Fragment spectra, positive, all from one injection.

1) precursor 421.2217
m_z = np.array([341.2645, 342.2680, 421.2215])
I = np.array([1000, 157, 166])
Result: Tentatively 2-[2-(2-dodecoxyethoxy)ethoxy]ethyl hydrogen sulfate, CCCCCCCCCCCCOCCOCCOCCOS(=O)(=O)O or a related isomer (C18H38O7S, [M+Na]+). Estimated probability 0.53. Eluted at 353 s.
Peaks: 341.2645 C18H38NaO4+ (loss of SO3) | 421.2215 C18H38NaO7S+ precursor
Possible structures for C18H38O7S [M+Na]+ (probability): 2-[2-(2-dodecoxyethoxy)ethoxy]ethyl hydrogen sulfate, CCCCCCCCCCCCOCCOCCOCCOS(=O)(=O)O 53% | not listed 47%

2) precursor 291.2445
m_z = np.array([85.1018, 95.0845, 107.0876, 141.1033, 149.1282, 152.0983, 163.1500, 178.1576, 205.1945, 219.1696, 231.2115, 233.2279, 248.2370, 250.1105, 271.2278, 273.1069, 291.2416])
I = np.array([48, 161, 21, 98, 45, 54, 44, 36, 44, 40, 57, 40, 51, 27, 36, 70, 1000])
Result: Likely formula C18H30N2O ([M+H]+, ion C18H31N2O+). This scan alone may not settle the call. Estimated probability 0.71. Eluted at 342 s.
Peaks: 85.1018 C6H13+ | 95.0845 C7H11+ | 141.1033 C7H13N2O+ | 178.1576 C12H20N+ | 205.1945 C15H25+ (loss of C3H6N2O) | 231.2115 C17H27+ (loss of CH4N2O) | 233.2279 C17H29+ (loss of CH2N2O) | 248.2370 C17H30N+ (loss of HNCO) | 291.2416 C18H31N2O+ precursor

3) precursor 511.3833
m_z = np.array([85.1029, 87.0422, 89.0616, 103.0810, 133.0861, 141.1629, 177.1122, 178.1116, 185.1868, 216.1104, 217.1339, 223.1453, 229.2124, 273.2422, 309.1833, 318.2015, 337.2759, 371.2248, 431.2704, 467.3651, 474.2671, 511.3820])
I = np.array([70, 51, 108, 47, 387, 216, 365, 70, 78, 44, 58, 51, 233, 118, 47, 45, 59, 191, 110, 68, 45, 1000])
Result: Likely formula C26H54O9 ([M+H]+, ion C26H55O9+). This scan alone may not settle the call. Estimated probability 0.74. Eluted at 346 s.
Peaks: 133.0861 C6H13O3+ | 141.1629 C10H21+ | 177.1122 C8H17O4+ | 273.2422 C16H33O3+ | 371.2248 C16H35O9+ | 511.3820 C26H55O9+ precursor
Possible structures for C26H54O9 [M+H]+ (probability): CCCCCCCCCCOCCOCCOCCOCCOCCOCCOCCOCCO 27% | CCCCCCCCCCC(O)COCCOCCOCCOCCOCCOCCOCCO 7% | CCCCCCC(CCC)OCCOCCOCCOCCOCCOCCOCCOCCO 4% | CC(C)CCCCCCCOCCOCCOCCOCCOCCOCCOCCOCCO 3% | not listed 59%

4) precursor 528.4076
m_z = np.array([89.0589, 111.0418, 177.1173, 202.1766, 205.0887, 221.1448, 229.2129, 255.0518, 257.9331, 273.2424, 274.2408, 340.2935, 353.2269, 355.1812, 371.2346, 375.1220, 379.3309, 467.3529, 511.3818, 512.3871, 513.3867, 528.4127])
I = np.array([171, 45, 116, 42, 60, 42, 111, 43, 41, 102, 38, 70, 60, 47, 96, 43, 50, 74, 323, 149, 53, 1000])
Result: Ion formula probably C26H58NO9+. This scan alone may not settle the call. Eluted at 347 s.

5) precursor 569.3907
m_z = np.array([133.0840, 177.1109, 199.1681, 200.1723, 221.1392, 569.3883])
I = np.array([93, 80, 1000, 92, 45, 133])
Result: Ion formula probably C28H57O11+. This ion alone may not settle the call. Estimated probability 0.61. Eluted at 341 s.
Peaks: 177.1109 C8H17O4+ | 199.1681 C12H23O2+ | 221.1392 C10H21O5+ | 569.3883 C28H57O11+ precursor

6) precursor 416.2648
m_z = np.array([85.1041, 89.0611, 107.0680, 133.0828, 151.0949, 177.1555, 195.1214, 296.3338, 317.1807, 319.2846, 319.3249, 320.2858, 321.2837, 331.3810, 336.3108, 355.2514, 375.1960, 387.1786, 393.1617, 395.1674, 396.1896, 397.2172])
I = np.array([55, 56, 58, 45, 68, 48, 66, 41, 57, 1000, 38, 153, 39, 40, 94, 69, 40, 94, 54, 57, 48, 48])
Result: Likely 2-[2-(2-dodecoxyethoxy)ethoxy]ethyl hydrogen sulfate, CCCCCCCCCCCCOCCOCCOCCOS(=O)(=O)O or a close isomer (C18H38O7S, [M+NH4]+). This scan alone may not settle the call. Estimated probability 0.71. Eluted at 354 s.
Peaks: 151.0949 C6H15O4+ | 319.2846 C18H39O4+ (loss of H3NO3S)
Possible structures for C18H38O7S [M+NH4]+ (probability): 2-[2-(2-dodecoxyethoxy)ethoxy]ethyl hydrogen sulfate, CCCCCCCCCCCCOCCOCCOCCOS(=O)(=O)O 71% | not listed 29%

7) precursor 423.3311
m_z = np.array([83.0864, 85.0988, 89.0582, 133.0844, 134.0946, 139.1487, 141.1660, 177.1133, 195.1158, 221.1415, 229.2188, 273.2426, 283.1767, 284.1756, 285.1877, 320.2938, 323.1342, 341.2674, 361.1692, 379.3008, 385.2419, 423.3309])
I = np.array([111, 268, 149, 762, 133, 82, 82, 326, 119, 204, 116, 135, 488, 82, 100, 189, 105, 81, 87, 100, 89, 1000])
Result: Ion formula probably C22H47O7+. Eluted at 346 s.

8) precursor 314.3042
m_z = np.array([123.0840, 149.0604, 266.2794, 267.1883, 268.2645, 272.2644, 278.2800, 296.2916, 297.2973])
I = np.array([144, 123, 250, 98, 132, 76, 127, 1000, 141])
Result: Composition C19H40NO2+; not identified further. This scan alone may not settle the call. Eluted at 354 s.

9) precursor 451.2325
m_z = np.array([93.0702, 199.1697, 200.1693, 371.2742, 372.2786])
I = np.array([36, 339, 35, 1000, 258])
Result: Ion formula probably C19H40NaO8S+. Class: Organic sulfuric acids and derivatives. Estimated probability 0.69. Eluted at 340 s.
Peaks: 199.1697 C12H23O2+ | 371.2742 C19H40NaO5+ (loss of SO3)
Possible structures for C19H40O8S [M+Na]+ (probability): CCCCCCCCCCCOCCOCCOCCOCCOS(=O)(=O)O 46% | not listed 54%

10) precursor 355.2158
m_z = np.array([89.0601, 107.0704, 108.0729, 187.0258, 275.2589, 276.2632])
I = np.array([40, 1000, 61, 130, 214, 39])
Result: Likely 2-(2-dodecoxyethoxy)ethyl hydrogen sulfate, CCCCCCCCCCCCOCCOCCOS(=O)(=O)O or a close isomer (C16H34O6S, [M+H]+). Class: Organic sulfuric acids and derivatives. Estimated probability 0.75. Eluted at 349 s.
Peaks: 89.0601 C4H9O2+ | 107.0704 C4H11O3+ | 187.0258 C4H11O6S+ | 275.2589 C16H35O3+ (loss of SO3)
Possible structures for C16H34O6S [M+H]+ (probability): 2-(2-dodecoxyethoxy)ethyl hydrogen sulfate, CCCCCCCCCCCCOCCOCCOS(=O)(=O)O 75% | not listed 25%

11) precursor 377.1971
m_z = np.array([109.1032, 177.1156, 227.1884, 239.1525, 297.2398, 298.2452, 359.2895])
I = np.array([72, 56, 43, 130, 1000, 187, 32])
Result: Likely formula C16H34O6S ([M+Na]+, ion C16H34NaO6S+). This scan alone may not settle the call. Estimated probability 0.92. Eluted at 352 s.
Peaks: 297.2398 C16H34NaO3+ (loss of SO3)
Possible structures for C16H34O6S [M+Na]+ (probability): 2-(2-dodecoxyethoxy)ethyl hydrogen sulfate, CCCCCCCCCCCCOCCOCCOS(=O)(=O)O 42% | not listed 58%

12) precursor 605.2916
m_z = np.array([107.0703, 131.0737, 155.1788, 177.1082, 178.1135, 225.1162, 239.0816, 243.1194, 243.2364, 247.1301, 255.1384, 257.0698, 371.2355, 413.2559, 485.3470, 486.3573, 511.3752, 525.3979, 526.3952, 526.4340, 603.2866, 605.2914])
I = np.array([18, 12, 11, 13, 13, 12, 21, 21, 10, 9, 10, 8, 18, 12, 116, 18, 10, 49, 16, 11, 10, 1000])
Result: Low-mass fragments fit 155.1788 C11H23+, 107.0703 C4H11O3+. Eluted at 348 s.

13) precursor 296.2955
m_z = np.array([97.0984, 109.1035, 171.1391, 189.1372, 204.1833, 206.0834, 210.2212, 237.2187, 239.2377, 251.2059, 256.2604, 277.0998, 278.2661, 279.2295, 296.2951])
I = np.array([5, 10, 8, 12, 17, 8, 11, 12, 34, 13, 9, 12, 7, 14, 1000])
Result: Ion formula probably C19H38NO+. This scan alone may not settle the call. Eluted at 349 s.

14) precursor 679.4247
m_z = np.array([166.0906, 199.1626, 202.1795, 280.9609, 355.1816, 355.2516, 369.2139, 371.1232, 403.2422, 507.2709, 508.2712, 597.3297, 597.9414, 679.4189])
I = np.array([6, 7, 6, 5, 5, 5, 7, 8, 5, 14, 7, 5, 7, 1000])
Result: Composition C32H64NaO13+; not identified further. This ion alone may not settle the call. Eluted at 341 s.

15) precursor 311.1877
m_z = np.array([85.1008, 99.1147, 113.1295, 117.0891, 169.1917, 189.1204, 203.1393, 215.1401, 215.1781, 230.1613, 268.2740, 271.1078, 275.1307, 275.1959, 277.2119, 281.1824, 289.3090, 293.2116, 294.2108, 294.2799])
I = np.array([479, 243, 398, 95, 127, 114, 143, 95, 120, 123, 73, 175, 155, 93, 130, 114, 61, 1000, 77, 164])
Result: Ion formula probably C14H31O5S+. Some main peaks are unassigned, so the spectrum may be mixed. Eluted at 340 s.

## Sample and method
Species: Homo sapiens
MS platform: maXis
Preparation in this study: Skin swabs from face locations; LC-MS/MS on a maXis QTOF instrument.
Sample metadata: treatment: Colgate facial cleanser; material: facial skin swab; time: day 14, 0 hours after use
Data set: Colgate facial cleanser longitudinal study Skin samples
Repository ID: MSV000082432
